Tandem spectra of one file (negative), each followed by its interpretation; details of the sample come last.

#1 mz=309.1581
+++ (40-100%): 292.130 [C14H18N3O4- loss of NH3]
++ (10-40%): 112.985 / 118.030 [C7H4NO-] / 130.087 [C6H12NO2-] / 195.066 / 203.083 [C11H11N2O2-] / 243.034 / 250.120 [C12H16N3O3- loss of C2H5NO] / 266.151 [C13H20N3O3- loss of HNCO] / 271.029
+ (0-10%): 121.029 [C7H5O2-] / 138.092 [C8H12NO-] / 224.141 [C11H18N3O2- loss of C3H3NO2] / 247.145 / 248.141 [C13H18N3O2- loss of CH3NO2] / 291.020 / 292.030 / 309.158 [C14H21N4O4- (precursor)]
Result: C14H21N4O4-; most likely C14H22N4O4 as [M-H]-. No structure assigned. A better scan would help confirm this. (p = 0.76). CE 25.

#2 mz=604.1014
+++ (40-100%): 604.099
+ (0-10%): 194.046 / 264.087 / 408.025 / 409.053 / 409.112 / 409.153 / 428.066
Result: Neutral losses: C6H8O6 to 428.066. Tentative formulas, best first: C23H26NO16S-, score 0.46. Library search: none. CE 15.

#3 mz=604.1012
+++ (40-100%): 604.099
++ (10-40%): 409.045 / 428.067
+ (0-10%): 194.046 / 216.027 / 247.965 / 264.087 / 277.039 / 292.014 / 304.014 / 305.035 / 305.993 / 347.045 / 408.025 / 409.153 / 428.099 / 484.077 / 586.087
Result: Neutral losses: H2O to 586.087, C6H8O6 to 428.067. Tentative formulas, best first: C23H26NO16S-, score 0.51. The first would be C23H27NO16S as [M-H]-. Assuming C23H26NO16S-: peaks explained: 586.087 C23H24NO15S-, 409.153 C20H25O9-, 409.045 C14H17O12S-, 408.025 C13H14NO12S-, 264.087 C13H14NO5-, 194.046 C9H8NO4-. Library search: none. CE 20.

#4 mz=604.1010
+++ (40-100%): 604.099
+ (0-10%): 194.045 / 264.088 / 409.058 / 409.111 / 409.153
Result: Tentative formulas, best first: C23H26NO16S-, score 0.39. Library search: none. CE 10.

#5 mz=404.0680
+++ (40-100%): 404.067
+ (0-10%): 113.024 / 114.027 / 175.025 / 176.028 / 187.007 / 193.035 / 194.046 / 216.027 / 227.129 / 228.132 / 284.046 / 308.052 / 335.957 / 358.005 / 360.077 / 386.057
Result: Neutral losses: H2O to 386.057, CO2 to 360.077. Fragments with one fitting formula: 113.024 C5H5O3-. Commonly read as 113.024 (hexuronic acid or hexose fragment), though other structures fit. No confident formula. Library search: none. CE 15.

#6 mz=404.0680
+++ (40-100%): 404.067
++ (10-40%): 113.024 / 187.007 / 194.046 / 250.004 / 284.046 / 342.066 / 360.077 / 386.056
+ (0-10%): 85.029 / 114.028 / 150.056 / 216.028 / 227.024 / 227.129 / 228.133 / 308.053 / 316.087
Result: Neutral losses: H2O to 386.056, CO2 to 360.077. Fragments with one fitting formula: 113.024 C5H5O3-, 85.029 C4H5O2-. Commonly read as 113.024 (hexuronic acid or hexose fragment), though other structures fit. No confident formula. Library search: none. CE 25.

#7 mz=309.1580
+++ (40-100%): 243.034 / 271.029 / 292.130 [C14H18N3O4- loss of NH3]
++ (10-40%): 112.985 / 118.030 [C7H4NO-] / 121.029 [C7H5O2-] / 130.087 [C6H12NO2-] / 138.092 [C8H12NO-] / 195.066 / 203.082 [C11H11N2O2-] / 224.140 [C11H18N3O2- loss of C3H3NO2] / 250.120 [C12H16N3O3- loss of C2H5NO] / 266.151 [C13H20N3O3- loss of HNCO] / 292.029
+ (0-10%): 68.996 / 98.024 [C4H4NO2-] / 152.071 [C8H10NO2-] / 247.145
Result: C14H21N4O4-; most likely C14H22N4O4 as [M-H]-. No structure assigned. A better scan would help confirm this. (p = 0.75). CE 30.

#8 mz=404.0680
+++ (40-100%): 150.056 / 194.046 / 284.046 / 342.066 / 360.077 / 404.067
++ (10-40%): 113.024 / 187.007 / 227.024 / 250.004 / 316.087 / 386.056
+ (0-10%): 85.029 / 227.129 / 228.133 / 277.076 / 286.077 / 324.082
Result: Neutral losses: H2O to 386.056, CO2 to 360.077. Fragments with one fitting formula: 113.024 C5H5O3-, 85.029 C4H5O2-. Commonly read as 113.024 (hexuronic acid or hexose fragment), though other structures fit. Tentative formulas, best first: C15H18NO10S-, score 0.27. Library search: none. CE 30.

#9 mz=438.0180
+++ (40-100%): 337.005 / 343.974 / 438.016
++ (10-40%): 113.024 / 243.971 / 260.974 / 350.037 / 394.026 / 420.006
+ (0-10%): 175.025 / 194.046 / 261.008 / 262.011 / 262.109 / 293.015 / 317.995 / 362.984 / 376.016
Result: Neutral losses: H2O to 420.006, CO2 to 394.026. Tentative formulas, best first: C13H12NO16-, score 0.70. The first would be C13H13NO16 as [M-H]-. Assuming C13H12NO16-: assigned ions: 420.006 C13H10NO15-, 394.026 C12H12NO14-, 362.984 C11H7O14-, 350.037 C11H12NO12-, 343.974 C7H6NO15-, 337.005 C10H9O13-, 317.995 C6H8NO14-, 293.015 C9H9O11-, 260.974 C4H5O13-, 175.025 C6H7O6-, 113.024 C5H5O3-. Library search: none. CE 20.

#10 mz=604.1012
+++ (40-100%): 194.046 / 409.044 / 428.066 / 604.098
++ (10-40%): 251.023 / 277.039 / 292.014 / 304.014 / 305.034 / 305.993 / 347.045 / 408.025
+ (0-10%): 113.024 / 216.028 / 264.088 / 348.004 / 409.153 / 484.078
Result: Neutral losses: C6H8O6 to 428.066. Tentative formulas, best first: C23H26NO16S-, score 0.40. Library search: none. CE 25.

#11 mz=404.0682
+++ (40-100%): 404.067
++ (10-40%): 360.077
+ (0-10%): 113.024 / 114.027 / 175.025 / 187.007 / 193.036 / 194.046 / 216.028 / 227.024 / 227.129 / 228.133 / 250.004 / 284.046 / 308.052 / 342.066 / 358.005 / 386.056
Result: Neutral losses: H2O to 386.056, CO2 to 360.077. Fragments with one fitting formula: 113.024 C5H5O3-. Commonly read as 113.024 (hexuronic acid or hexose fragment), though other structures fit. No confident formula. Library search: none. CE 20.

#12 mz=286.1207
+++ (40-100%): 93.034 [C6H5O-] / 123.045 [C7H7O2-] / 132.021 / 133.029 [C8H5O2-] / 176.963
++ (10-40%): 82.017 [C3H2N2O-•] / 118.030 [C7H4NO-] / 120.045 [C7H6NO-] / 125.023 [C4H3N3O2-•] / 148.040 [C8H6NO2-] / 149.023 / 168.028 / 179.963 / 185.061 [C12H9O2-] / 206.054 / 216.054 [C11H8N2O3-•] / 231.065 [C11H9N3O3-•] / 247.965
Result: C15H16N3O3-; most likely C15H17N3O3 as [M-H]-. No structure assigned. (p = 0.82). CE 40.

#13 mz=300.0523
+++ (40-100%): 300.052 [C10H15NNaO6S- (precursor)]
+ (0-10%): 155.071 [C8H11O3-] / 199.999 [C5H7NNaO4S-] / 239.129 / 256.062 [C9H15NNaO4S- loss of CO2] / 257.139 / 282.042 [C10H13NNaO5S- loss of H2O]
Result: C10H15NNaO6S-; most likely C10H17NO6S as [M+Na-2H]-. No structure assigned. This ion alone may not settle the call. (p = 0.87). CE 20.

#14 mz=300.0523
+++ (40-100%): 300.052 [C10H15NNaO6S- (precursor)]
++ (10-40%): 149.986 [C3H4NO4S-] / 256.062 [C9H15NNaO4S- loss of CO2]
+ (0-10%): 83.049 / 85.029 / 106.980 / 124.007 [C2H6NO3S-] / 144.944 / 155.071 [C8H11O3-] / 173.984 [C3H5NNaO4S-] / 187.999 [C4H7NNaO4S-] / 199.999 [C5H7NNaO4S-] / 228.031 / 239.128 / 254.010 [C8H9NNaO5S- loss of C2H6O] / 257.066 / 257.139 / 282.042 [C10H13NNaO5S- loss of H2O]
Result: C10H15NNaO6S-; most likely C10H17NO6S as [M+Na-2H]-. No structure assigned. This ion alone may not settle the call. (p = 0.90). CE 30.

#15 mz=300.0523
+++ (40-100%): 149.986 [C3H4NO4S-]
++ (10-40%): 79.957 / 124.007 [C2H6NO3S-]
+ (0-10%): 80.964 / 94.980 [CH3O3S-] / 102.946 [NaO3S-] / 106.980 [C2H3O3S-] / 144.944 / 150.990 / 173.984 [C3H5NNaO4S-] / 187.999 / 228.031 / 256.062 [C9H15NNaO4S- loss of CO2] / 300.052 [C10H15NNaO6S- (precursor)]
Result: C10H15NNaO6S-; most likely C10H17NO6S as [M+Na-2H]-. No structure assigned. This ion alone may not settle the call. (p = 0.89). CE 50.

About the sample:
Organism listed for the study: Homo sapiens
Title: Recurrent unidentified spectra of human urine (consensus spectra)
